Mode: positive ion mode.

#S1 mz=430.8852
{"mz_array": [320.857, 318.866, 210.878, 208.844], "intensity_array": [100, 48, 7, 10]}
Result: Likely inorganic or metal-containing ion. A better scan would help confirm this. (p = 0.73). Retention time: 0.1 min.

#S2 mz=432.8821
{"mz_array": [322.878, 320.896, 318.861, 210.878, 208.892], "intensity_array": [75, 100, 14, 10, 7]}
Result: Likely inorganic or metal-containing ion. A better scan would help confirm this. (p = 0.76). Retention time: 0.1 min.

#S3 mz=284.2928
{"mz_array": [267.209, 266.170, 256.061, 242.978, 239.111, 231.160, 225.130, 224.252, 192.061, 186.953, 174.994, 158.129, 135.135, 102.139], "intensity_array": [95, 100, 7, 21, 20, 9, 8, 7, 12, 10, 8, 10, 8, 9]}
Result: Tentative composition C18H38NO+. A better scan would help confirm this. Much of the strong signal is not assigned to this ion. Retention time: 0.1 min.

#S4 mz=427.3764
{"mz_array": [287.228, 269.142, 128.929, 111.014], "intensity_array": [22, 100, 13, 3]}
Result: Composition C26H51O4+; not identified further. A better scan would help confirm this. Much of the strong signal is not assigned to this ion. Retention time: 0.3 min.

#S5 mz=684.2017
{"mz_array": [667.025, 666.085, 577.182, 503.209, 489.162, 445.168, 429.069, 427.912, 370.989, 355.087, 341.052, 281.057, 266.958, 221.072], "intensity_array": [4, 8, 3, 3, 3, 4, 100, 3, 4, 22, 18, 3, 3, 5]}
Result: Likely siloxane background ion. A better scan would help confirm this. (p = 0.93). Retention time: 0.7 min.

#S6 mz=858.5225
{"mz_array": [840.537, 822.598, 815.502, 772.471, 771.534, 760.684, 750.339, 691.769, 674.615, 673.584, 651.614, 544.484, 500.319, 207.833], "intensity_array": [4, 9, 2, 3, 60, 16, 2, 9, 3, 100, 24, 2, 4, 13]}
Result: Composition C46H78NNaO10P+; not identified further. A better scan would help confirm this. Retention time: 1.0 min.

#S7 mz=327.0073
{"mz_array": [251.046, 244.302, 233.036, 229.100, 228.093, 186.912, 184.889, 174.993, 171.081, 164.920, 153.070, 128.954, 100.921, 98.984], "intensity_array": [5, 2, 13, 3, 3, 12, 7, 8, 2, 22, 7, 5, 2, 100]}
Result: Tentative composition C9H19Cl3O4P+. (p = 0.57). Retention time: 1.0 min.
Possible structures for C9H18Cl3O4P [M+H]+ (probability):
- Tris(1-chloro-2-propyl)phosphate, CC(CCl)OP(=O)(OC(C)CCl)OC(C)CCl (0.20)
- something else (0.80)

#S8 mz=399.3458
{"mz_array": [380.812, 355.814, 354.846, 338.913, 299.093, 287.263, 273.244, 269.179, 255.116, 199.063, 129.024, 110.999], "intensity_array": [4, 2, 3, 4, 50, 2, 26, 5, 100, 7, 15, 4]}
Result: Composition C24H47O4+; not identified further. A better scan would help confirm this. Much of the strong signal is not assigned to this ion. Retention time: 1.5 min.

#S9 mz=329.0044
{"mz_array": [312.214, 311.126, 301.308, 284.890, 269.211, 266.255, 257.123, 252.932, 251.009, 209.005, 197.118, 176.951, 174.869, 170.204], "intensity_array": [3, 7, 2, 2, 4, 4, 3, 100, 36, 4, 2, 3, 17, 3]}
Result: Likely inorganic or metal-containing ion. A better scan would help confirm this. (p = 0.78). Retention time: 1.5 min.

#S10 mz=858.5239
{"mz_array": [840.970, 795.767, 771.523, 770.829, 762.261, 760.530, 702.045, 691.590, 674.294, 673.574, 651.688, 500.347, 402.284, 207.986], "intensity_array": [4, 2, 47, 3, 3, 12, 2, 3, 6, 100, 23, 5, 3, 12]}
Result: Composition C46H78NNaO10P+; not identified further. A better scan would help confirm this. Retention time: 2.1 min.

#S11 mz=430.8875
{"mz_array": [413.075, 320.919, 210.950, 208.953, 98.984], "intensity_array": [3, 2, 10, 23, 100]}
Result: Likely inorganic or metal-containing ion. (p = 0.80). Retention time: 2.2 min.

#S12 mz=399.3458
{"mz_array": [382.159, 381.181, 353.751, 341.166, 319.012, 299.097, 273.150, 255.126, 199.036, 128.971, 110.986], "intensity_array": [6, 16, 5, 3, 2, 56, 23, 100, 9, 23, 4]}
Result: Composition C24H47O4+; not identified further. A better scan would help confirm this. Much of the strong signal is not assigned to this ion. Retention time: 2.6 min.

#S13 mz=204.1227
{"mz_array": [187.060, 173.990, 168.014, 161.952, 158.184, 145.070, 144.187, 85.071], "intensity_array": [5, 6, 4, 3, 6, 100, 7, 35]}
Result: Tentative composition C9H18NO4+. A better scan would help confirm this. Much of the strong signal is not assigned to this ion. Retention time: 2.9 min.

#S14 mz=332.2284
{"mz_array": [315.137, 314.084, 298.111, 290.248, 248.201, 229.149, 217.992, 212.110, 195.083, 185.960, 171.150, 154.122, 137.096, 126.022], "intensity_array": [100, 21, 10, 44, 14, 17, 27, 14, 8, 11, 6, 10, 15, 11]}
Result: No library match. Formula: undetermined. By mass alone: 171.150 C9H19N2O+. Retention time: 3.0 min.

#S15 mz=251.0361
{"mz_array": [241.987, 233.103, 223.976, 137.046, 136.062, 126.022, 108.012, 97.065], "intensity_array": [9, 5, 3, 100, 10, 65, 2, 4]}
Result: The ion at 126.022 would be the monomer if this is a proton-bound dimer. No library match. Formula: undetermined. By mass alone: 137.046 C5H5N4O+, 136.062 C5H6N5+. Retention time: 3.1 min.

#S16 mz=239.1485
{"mz_array": [239.149, 197.103, 195.123, 179.093, 177.112, 151.096, 133.086], "intensity_array": [38, 3, 9, 3, 14, 9, 100], "assignment": ["C10H23O6+ precursor", "", "C8H19O5+ (loss of C2H4O)", "", "C8H17O4+ (loss of C2H6O2)", "C6H15O4+ (loss of C4H8O2)", "C6H13O3+ (loss of C4H10O3)"]}
Result: Likely pentaethylene glycol, OCCOCCOCCOCCOCCO (C10H22O6, [M+H]+). (p = 0.72). Retention time: 3.2 min.
Possible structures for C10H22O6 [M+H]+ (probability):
- pentaethylene glycol, OCCOCCOCCOCCOCCO (0.72)
- something else (0.28)

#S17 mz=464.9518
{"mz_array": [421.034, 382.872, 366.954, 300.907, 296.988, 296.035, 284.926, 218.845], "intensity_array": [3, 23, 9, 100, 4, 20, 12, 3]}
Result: Likely inorganic or metal-containing ion. (p = 0.65). Retention time: 3.4 min.

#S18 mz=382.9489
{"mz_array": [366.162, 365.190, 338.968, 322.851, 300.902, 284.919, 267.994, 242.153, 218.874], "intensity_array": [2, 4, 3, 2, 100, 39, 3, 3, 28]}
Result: Likely inorganic or metal-containing ion. (p = 0.65). Retention time: 3.4 min.

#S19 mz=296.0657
{"mz_array": [296.066, 236.992, 104.107], "intensity_array": [63, 66, 100], "assignment": ["C8H20KNO6P+ precursor", "C5H11KO6P+ (loss of C3H9N)", "C5H14NO+ choline"]}
Result: Likely Glycero-3-phosphocholine, C[N+](C)(C)CCOP(=O)([O-])OCC(O)CO (C8H20NO6P, [M+K]+). A better scan would help confirm this. (p = 0.86). Retention time: 3.5 min.
Possible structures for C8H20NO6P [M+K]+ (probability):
- Glycero-3-phosphocholine, C[N+](C)(C)CCOP(=O)([O-])OCC(O)CO (0.86)
- something else (0.14)

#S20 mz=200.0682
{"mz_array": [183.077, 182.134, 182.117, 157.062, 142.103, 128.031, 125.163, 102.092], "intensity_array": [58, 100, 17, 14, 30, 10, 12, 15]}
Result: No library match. Formula: undetermined. Precursor loses HNCO to 157.062, H3PO4 to 102.092. By mass alone: 102.092 C5H12NO+. Retention time: 3.5 min.

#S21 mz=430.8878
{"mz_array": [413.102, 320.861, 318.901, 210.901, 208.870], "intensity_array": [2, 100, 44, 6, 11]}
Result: Likely inorganic or metal-containing ion. A better scan would help confirm this. (p = 0.76). Retention time: 3.6 min.

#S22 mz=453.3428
{"mz_array": [453.344, 435.333, 336.228, 326.280, 226.191, 210.149, 209.165], "intensity_array": [100, 27, 2, 1, 1, 1, 1], "assignment": ["C24H45N4O4+ precursor", "C24H43N4O3+ (loss of H2O)", "C18H30N3O3+ (loss of C6H15NO)", "", "", "", ""]}
Result: [M+H]+ of C24H44N4O4; best candidate, uncertain: O=C1CCCCC(=O)NCCCCCCNC(=O)CCCCC(=O)NCCCCCCN1. (p = 0.63). Retention time: 3.8 min.
Possible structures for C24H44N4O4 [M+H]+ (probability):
- O=C1CCCCC(=O)NCCCCCCNC(=O)CCCCC(=O)NCCCCCCN1 (0.63)
- O=C1CCCCCNC(=O)CCCCCNC(=O)CCCCCNC(=O)CCCCCN1 (0.08)
- something else (0.29)

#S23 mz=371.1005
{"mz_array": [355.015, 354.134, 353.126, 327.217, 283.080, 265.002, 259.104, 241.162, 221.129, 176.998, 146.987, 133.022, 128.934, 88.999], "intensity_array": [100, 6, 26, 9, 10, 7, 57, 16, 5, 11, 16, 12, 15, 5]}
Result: Likely siloxane background ion. A better scan would help confirm this. (p = 0.93). Retention time: 3.8 min.

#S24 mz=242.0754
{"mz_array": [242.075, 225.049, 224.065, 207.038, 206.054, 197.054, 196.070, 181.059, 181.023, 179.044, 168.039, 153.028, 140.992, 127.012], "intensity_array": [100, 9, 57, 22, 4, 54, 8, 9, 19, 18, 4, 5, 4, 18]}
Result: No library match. Formula: undetermined. Precursor loses NH3 to 225.049, H2O to 224.065, H2O + NH3 to 207.038, CH3NO to 197.054. Retention time: 4.0 min.

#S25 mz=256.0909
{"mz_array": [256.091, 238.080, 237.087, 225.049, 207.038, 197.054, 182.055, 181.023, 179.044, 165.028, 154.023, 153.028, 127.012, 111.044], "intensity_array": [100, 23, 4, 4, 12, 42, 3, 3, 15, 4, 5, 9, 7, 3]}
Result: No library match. Formula: undetermined. Precursor loses H2O to 238.080, C3H9NO2 to 165.028. By mass alone: 111.044 C6H7O2+. Retention time: 4.3 min.

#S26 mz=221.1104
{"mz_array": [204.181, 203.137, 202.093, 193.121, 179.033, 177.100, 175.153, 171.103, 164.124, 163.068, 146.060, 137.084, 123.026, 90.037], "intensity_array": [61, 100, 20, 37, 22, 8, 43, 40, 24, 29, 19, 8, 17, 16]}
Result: Tentative composition C12H17N2S+. Much of the strong signal is not assigned to this ion. Retention time: 4.3 min.

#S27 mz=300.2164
{"mz_array": [281.982, 255.153, 168.089, 132.952, 123.065, 112.154, 86.096], "intensity_array": [2, 8, 14, 2, 26, 3, 100], "assignment": ["", "", "", "", "C4H11O4+ (loss of C12H19N)", "", "C5H12N+"]}
Result: Tentative composition C16H30NO4+. A better scan would help confirm this. (p = 0.69). Retention time: 4.4 min.

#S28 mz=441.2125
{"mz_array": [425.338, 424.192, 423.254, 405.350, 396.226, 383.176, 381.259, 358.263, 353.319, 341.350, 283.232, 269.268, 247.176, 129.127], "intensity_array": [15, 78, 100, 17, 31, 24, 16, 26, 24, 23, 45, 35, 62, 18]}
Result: Tentative composition C23H29N4O5+. A better scan would help confirm this. Much of the strong signal is not assigned to this ion. Retention time: 4.8 min.

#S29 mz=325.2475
{"mz_array": [325.248, 308.222, 307.238, 291.195, 290.212, 273.185, 272.201, 262.217, 255.174, 245.190, 237.164, 227.180, 175.112, 147.117], "intensity_array": [23, 14, 12, 28, 62, 100, 43, 20, 50, 12, 16, 12, 15, 11], "assignment": ["C18H33N2O3+ precursor", "C18H30NO3+ (loss of NH3)", "C18H31N2O2+ (loss of H2O)", "", "C18H28NO2+ (loss of H2O + NH3)", "", "C18H26NO+ (loss of 2 H2O + NH3)", "C17H28NO+ (loss of CH5NO2)", "", "C17H25O+ (loss of CH8N2O2)", "", "C17H23+ (loss of CH10N2O3)", "C12H15O+ (loss of C6H18N2O2)", "C11H15+ (loss of C7H18N2O3)"]}
Result: Tentative composition C18H33N2O3+. This spectrum alone may not be enough to confirm it. (p = 0.68). Retention time: 4.8 min.

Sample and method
Organism or sample type: Mus musculus
Mass spectrometer: LTQ Orbitrap Velos
Study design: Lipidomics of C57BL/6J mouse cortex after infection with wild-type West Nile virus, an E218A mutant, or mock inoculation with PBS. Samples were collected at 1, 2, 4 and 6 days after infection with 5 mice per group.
Treatment: West Nile virus E218A mutant
Method: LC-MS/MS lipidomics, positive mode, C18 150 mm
Time: 2 days
Extract: MPLEx chloroform/methanol, lipid phase
Material: brain cortex
Strain: C57BL/6J
Title: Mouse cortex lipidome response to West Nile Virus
